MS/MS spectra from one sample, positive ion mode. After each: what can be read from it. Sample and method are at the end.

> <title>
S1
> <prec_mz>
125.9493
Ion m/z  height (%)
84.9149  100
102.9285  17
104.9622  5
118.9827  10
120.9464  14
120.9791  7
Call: Likely inorganic or metal-containing ion. (p = 0.80). Observed at 0.2 min.

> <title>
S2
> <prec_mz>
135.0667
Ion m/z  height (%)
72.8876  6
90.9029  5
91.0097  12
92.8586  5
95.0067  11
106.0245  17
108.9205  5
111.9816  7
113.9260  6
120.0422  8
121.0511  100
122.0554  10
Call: Candidate ion formulas, none certain: C6H7N4+ (24% of fragment height). By mass alone: 121.0511 C5H5N4+. Observed at 0.8 min.

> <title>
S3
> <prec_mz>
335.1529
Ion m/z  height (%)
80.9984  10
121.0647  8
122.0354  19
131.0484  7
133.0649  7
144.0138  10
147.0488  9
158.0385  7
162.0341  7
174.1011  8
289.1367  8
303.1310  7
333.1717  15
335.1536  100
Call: By mass alone: 122.0354 C5H4N3O+, 121.0647 C8H9O+. Observed at 2.1 min.

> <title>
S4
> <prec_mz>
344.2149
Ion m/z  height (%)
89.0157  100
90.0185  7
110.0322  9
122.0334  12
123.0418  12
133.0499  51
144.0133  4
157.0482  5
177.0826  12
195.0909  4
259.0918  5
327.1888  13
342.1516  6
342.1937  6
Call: Neutral losses: NH3 to 327.1888. By mass alone: 133.0499 C5H9O4+. Observed at 2.2 min.

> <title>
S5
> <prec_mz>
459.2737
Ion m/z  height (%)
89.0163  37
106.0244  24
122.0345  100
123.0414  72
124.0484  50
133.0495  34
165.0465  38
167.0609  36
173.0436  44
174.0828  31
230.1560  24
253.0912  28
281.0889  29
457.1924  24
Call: By mass alone: 167.0609 C11H7N2+, 133.0495 C5H9O4+, 122.0345 C5H4N3O+. Observed at 2.4 min.

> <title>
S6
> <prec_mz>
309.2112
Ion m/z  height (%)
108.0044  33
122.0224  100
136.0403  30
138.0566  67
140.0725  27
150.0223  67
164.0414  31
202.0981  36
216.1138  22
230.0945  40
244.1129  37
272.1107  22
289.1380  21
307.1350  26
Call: Unknown. Observed at 2.6 min.

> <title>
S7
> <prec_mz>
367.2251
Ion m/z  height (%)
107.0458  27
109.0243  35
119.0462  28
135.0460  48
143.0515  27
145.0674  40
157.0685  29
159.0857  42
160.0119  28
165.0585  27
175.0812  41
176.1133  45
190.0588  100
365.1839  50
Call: No annotation. Observed at 2.7 min.

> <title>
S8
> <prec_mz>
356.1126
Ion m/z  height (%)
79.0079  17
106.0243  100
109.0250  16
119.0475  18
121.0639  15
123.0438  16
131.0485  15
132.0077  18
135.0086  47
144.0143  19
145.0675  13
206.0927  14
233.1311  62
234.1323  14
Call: By mass alone: 123.0438 C7H7O2+. Observed at 2.7 min.

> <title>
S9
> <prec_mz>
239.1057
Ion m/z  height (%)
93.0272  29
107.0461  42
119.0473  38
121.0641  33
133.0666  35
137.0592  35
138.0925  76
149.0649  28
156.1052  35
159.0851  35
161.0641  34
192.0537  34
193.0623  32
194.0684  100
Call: Neutral losses: C2H6O to 193.0623. Observed at 2.8 min.

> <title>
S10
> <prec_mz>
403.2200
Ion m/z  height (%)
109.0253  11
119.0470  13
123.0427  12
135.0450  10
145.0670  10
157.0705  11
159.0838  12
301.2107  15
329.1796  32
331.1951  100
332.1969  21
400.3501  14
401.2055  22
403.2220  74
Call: Unknown. Observed at 2.8 min.

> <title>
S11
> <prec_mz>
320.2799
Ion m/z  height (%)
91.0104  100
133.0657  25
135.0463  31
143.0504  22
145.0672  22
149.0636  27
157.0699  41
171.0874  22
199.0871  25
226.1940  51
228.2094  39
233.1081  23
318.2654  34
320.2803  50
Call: No annotation. Observed at 2.8 min.

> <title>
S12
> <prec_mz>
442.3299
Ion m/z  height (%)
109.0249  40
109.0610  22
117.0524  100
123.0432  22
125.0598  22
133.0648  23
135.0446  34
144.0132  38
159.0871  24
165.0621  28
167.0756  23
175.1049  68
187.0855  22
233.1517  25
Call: By mass alone: 125.0598 C7H9O2+. Observed at 2.9 min.

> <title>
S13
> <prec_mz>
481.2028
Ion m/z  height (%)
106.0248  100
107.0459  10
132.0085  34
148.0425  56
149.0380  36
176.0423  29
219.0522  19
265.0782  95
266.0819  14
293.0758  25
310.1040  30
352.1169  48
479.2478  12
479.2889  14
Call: No confident match or formula. Observed at 2.9 min.

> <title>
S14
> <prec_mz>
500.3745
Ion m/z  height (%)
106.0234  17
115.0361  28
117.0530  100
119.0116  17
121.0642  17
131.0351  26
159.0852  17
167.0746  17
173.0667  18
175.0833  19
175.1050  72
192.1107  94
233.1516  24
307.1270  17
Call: No annotation. Observed at 3.0 min.

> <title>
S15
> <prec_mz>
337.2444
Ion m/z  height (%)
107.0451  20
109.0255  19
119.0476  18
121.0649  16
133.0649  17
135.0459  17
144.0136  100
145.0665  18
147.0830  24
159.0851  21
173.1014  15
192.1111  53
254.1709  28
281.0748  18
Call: By mass alone: 121.0649 C8H9O+. Observed at 3.0 min.

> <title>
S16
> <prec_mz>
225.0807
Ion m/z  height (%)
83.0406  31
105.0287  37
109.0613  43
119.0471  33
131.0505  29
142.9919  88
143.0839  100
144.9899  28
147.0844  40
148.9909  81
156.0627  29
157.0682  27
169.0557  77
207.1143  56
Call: No annotation. Observed at 3.0 min.

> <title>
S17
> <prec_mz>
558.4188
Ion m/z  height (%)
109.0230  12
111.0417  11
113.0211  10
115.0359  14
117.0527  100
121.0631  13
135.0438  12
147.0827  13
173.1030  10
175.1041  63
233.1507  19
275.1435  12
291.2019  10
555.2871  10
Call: By mass alone: 173.1030 C6H13N4O2+. Observed at 3.1 min.

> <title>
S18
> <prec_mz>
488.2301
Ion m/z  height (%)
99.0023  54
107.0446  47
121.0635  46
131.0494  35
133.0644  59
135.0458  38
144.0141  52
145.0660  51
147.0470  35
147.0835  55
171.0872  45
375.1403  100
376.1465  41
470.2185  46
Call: Neutral losses: H2O to 470.2185. By mass alone: 171.0872 C6H11N4O2+, 133.0644 C9H9O+. Observed at 3.3 min.

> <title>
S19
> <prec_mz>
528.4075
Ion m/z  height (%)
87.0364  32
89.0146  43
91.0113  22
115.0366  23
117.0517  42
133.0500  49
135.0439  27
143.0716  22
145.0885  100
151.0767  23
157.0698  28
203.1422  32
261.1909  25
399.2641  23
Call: By mass alone: 133.0500 C5H9O4+. Observed at 3.3 min.

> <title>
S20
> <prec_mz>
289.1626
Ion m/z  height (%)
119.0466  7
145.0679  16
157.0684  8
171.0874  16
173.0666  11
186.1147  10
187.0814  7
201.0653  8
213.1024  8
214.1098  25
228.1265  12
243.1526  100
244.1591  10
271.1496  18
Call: By mass alone: 171.0874 C6H11N4O2+. Observed at 3.3 min.

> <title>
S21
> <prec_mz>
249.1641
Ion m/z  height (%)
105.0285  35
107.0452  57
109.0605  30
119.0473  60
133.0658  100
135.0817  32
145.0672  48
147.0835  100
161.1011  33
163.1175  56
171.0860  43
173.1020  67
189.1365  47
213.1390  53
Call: No annotation. Observed at 3.3 min.

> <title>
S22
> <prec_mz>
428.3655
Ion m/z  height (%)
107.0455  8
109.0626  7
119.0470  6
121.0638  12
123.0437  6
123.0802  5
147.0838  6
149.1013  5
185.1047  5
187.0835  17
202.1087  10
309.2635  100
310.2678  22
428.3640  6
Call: By mass alone: 123.0802 C8H11O+, 123.0437 C7H7O2+. Observed at 3.3 min.

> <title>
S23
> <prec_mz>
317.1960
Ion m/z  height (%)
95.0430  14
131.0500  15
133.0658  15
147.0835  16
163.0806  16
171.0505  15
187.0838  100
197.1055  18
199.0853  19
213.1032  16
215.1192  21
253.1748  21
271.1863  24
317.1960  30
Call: Not annotated. Observed at 3.4 min.

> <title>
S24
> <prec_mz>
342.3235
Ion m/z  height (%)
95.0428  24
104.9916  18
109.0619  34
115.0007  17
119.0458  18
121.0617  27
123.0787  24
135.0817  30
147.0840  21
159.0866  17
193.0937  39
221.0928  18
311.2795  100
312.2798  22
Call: Neutral losses: CH5N to 311.2795. Observed at 3.5 min.

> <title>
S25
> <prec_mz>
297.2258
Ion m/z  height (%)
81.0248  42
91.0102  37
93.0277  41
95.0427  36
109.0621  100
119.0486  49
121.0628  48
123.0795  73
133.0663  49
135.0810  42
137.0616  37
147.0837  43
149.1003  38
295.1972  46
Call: No annotation. Observed at 3.5 min.

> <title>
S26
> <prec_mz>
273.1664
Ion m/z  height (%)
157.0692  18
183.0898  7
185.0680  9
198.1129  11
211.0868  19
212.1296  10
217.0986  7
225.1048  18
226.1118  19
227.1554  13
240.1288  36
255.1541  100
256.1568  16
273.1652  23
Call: Neutral losses: H2O to 255.1541. Observed at 3.6 min.

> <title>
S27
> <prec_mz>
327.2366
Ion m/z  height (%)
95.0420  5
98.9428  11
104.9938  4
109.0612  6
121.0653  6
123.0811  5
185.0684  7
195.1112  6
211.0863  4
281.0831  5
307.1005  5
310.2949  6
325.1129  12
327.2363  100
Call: By mass alone: 121.0653 C8H9O+. Observed at 3.6 min.

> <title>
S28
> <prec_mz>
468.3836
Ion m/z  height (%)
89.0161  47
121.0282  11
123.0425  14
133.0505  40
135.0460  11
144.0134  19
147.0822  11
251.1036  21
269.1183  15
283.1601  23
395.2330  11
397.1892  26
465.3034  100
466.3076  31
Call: By mass alone: 133.0505 C6H5N4+. Observed at 3.6 min.

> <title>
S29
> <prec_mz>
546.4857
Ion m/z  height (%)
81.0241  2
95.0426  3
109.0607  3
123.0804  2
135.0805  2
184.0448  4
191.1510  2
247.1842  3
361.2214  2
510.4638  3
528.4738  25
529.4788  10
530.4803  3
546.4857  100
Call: Neutral losses: H2O to 528.4738, 2 H2O to 510.4638. By mass alone: 135.0805 C9H11O+, 123.0804 C8H11O+. Observed at 3.7 min.

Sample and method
Mass spectrometer: impact HD
Preparation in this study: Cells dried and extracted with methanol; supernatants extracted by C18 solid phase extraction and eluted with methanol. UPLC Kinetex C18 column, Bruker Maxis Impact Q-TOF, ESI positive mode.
Study design: and exo-metabolomes of different Pseudo-nitzschia multistriata diatom strains were profiled by LC-MS/MS. Cell pellets (endometabolome) and culture medium extracts (exometabolome) from many strains were analysed, together with medium blanks and QC runs.
Sample: run type: medium control; extract: methanol; C18 solid phase extraction; material: culture supernatant (exometabolome)
Title: Pseudo-nitzschia multistriata
Accession: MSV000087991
